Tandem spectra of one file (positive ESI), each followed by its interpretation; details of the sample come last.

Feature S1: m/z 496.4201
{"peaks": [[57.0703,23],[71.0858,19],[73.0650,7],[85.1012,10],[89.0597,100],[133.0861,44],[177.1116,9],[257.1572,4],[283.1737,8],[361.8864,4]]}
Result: [M+NH4]+ of C26H54O7; a weak lead is 3,6,9,12,15,18-Hexaoxadotriacontan-1-ol, CCCCCCCCCCCCCCOCCOCCOCCOCCOCCOCCO or something close to it. Class: Organooxygen compounds. Estimated probability 0.58. Retention 7.9 min.
Structure candidates for C26H54O7 [M+NH4]+, most likely first: 0.58 3,6,9,12,15,18-Hexaoxadotriacontan-1-ol, CCCCCCCCCCCCCCOCCOCCOCCOCCOCCOCCO | 0.42 something else
Assigned peaks: 85.1012 C6H13+ | 73.0650 C4H9O+ | 71.0858 C5H11+ | 57.0703 C4H9+

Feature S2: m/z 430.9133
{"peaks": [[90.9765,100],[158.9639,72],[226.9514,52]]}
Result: Probably not a sample metabolite as such: salt cluster ion, C6H6O12Na7+. Estimated probability 0.84. Retention 8.0 min.

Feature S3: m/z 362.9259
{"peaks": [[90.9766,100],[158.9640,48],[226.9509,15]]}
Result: Probably not a sample metabolite as such: salt cluster ion, C5H5O10Na6+. Estimated probability 0.94. Retention 8.7 min.

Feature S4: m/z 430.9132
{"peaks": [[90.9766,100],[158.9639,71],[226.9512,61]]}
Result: Probably not a sample metabolite as such: salt cluster ion, C6H6O12Na7+. Estimated probability 0.84. Retention 8.8 min.

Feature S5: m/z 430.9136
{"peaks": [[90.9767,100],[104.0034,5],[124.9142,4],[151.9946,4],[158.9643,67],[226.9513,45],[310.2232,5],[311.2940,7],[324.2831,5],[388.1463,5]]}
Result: Probably not a sample metabolite as such: salt cluster ion, C6H6O12Na7+. Estimated probability 0.84. Retention 7.7 min.

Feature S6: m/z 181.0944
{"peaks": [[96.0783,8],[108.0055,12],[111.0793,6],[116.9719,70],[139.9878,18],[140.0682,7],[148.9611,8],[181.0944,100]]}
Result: Best ion formula, uncertain: C7H14N2NaO2+. Retention 8.4 min.

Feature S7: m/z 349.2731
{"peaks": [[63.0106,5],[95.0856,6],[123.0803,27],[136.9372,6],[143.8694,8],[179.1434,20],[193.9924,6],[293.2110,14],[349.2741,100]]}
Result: Best ion formula, uncertain: C22H37O3+. Estimated probability 0.83. Retention 8.0 min.
Structure candidates for C22H36O3 [M+H]+, most likely first: 0.10 12,15-Epoxy-13,14-dimethyleicosa-10,12,14-trienoic acid, CCCCCc1oc(C=CCCCCCCCCC(=O)O)c(C)c1C | 0.90 something else
Assigned peaks: 349.2741 precursor | 293.2110 C18H29O3+ (loss of C4H8) | 179.1434 C12H19O+ | 123.0803 C8H11O+ | 95.0856 C7H11+

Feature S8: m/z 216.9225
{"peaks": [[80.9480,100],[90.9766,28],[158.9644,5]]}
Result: Probably not a sample metabolite as such: salt cluster ion, C2H2O4ClNa4+. Estimated probability 0.97. Retention 8.6 min.

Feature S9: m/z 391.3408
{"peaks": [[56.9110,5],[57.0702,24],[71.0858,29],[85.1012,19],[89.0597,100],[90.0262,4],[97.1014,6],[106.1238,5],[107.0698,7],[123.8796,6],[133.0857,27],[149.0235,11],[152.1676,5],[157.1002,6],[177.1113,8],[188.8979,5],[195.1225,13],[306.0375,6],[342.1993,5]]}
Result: [M+H]+ of C22H46O5; a weak lead is 2-[2-[2-(2-tetradecoxyethoxy)ethoxy]ethoxy]ethanol, CCCCCCCCCCCCCCOCCOCCOCCOCCO or something close to it. Class: Organooxygen compounds. Estimated probability 0.64. Retention 8.0 min.
Structure candidates for C22H46O5 [M+H]+, most likely first: 0.64 2-[2-[2-(2-tetradecoxyethoxy)ethoxy]ethoxy]ethanol, CCCCCCCCCCCCCCOCCOCCOCCOCCO | 0.36 something else
Assigned peaks: 195.1225 C8H19O5+ | 107.0698 C4H11O3+ | 97.1014 C7H13+ | 85.1012 C6H13+ | 71.0858 C5H11+ | 57.0702 C4H9+

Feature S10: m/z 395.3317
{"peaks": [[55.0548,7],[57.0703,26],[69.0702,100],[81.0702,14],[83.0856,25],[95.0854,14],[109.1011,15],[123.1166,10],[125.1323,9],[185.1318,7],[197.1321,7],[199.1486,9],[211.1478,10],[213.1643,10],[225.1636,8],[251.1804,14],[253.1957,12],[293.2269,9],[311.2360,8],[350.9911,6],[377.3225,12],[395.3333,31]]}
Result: Ion C28H43O+, likely [M+H]+ of C28H42O; structure open. Class: Steroids and steroid derivatives. Estimated probability 0.76. Retention 7.6 min.
Structure candidates, most likely first: 0.22 CC(C)C(C)C=CC(C)C1CC=C2C3=C(CCC21C)C1(C)CCC(O)CC1=CC3 as [M+H]+ | 0.14 Cerevisterol, CC(C)C(C)C=CC(C)C1CCC2C3=CC(O)C4(O)CC(O)CCC4(C)C3CCC21C as [M+H-2H2O]+ | 0.64 something else
Assigned peaks: 395.3333 precursor | 311.2360 C22H31O+ (loss of C6H12) | 293.2269 C22H29+ | 253.1957 C19H25+ | 225.1636 C17H21+ | 213.1643 C16H21+ | 211.1478 C16H19+ | 199.1486 C15H19+ | 197.1321 C15H17+ | 185.1318 C14H17+ | 125.1323 C9H17+ | 123.1166 C9H15+ | 109.1011 C8H13+ | 95.0854 C7H11+ | 83.0856 C6H11+ | 81.0702 C6H9+ | 69.0702 C5H9+ | 57.0703 C4H9+ | 55.0548 C4H7+

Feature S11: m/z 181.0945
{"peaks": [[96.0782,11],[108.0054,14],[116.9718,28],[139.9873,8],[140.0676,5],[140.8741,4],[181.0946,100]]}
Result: Best ion formula, uncertain: C7H14N2NaO2+. Retention 8.7 min.

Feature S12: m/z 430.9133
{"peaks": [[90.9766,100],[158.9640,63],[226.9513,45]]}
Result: Probably not a sample metabolite as such: salt cluster ion, C6H6O12Na7+. Estimated probability 0.84. Retention 8.4 min.

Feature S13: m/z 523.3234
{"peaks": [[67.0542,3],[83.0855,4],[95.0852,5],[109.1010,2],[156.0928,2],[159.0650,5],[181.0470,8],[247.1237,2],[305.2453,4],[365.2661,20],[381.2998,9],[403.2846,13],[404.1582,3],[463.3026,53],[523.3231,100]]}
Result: Ion C27H48NaO8+, likely [M+Na]+ of C27H48O8; structure open. Estimated probability 0.99. Retention 8.6 min.
Structure candidates for C27H48O8 [M+Na]+, most likely first: 0.30 2,3-diacetyloxypropyl 12-acetyloxyoctadecanoate, CCCCCCC(CCCCCCCCCCC(=O)OCC(COC(C)=O)OC(C)=O)OC(C)=O | 0.13 1,3-diacetyloxypropan-2-yl 12-acetyloxyoctadecanoate, CCCCCCC(CCCCCCCCCCC(=O)OC(COC(C)=O)COC(C)=O)OC(C)=O | 0.10 CCCCCCCC(CCCCCCCCCC(=O)OCC(COC(C)=O)OC(C)=O)OC(C)=O | 0.05 2,3-diacetyloxypropyl 10-acetyloxyoctadecanoate, CCCCCCCCC(CCCCCCCCC(=O)OCC(COC(C)=O)OC(C)=O)OC(C)=O | 0.04 2,3-diacetyloxypropyl 3-acetyloxyoctadecanoate, CCCCCCCCCCCCCCCC(CC(=O)OCC(COC(C)=O)OC(C)=O)OC(C)=O | 0.38 something else
Assigned peaks: 523.3231 precursor | 463.3026 C25H44NaO6+ (loss of C2H4O2) | 403.2846 C25H39O4+ | 381.2998 C23H41O4+ | 365.2661 C20H38NaO4+ | 305.2453 C18H34NaO2+ | 181.0470 C7H10NaO4+ | 159.0650 C7H11O4+ | 109.1010 C8H13+ | 95.0852 C7H11+ | 83.0855 C6H11+ | 67.0542 C5H7+

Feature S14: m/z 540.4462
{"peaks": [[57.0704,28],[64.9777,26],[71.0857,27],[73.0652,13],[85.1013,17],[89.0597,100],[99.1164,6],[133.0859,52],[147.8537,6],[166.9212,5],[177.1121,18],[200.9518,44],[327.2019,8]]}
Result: [M+NH4]+ of C28H58O8; a weak lead is CCCCCCCCCCCCCCOCCOCCOCCOCCOCCOCCOCCO or something close to it. Class: Organooxygen compounds. Estimated probability 0.62. Retention 7.9 min.
Structure candidates for C28H58O8 [M+NH4]+, most likely first: 0.62 CCCCCCCCCCCCCCOCCOCCOCCOCCOCCOCCOCCO | 0.38 something else
Assigned peaks: 327.2019 C14H31O8+ | 99.1164 C7H15+ | 85.1013 C6H13+ | 73.0652 C4H9O+ | 71.0857 C5H11+ | 57.0704 C4H9+

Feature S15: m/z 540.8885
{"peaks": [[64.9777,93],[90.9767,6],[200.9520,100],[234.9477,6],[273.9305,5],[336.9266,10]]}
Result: Likely inorganic or metal-containing ion. Estimated probability 0.80. Retention 8.4 min.

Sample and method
Source given for the study: environmental samples
MS platform: Q Exactive
Method: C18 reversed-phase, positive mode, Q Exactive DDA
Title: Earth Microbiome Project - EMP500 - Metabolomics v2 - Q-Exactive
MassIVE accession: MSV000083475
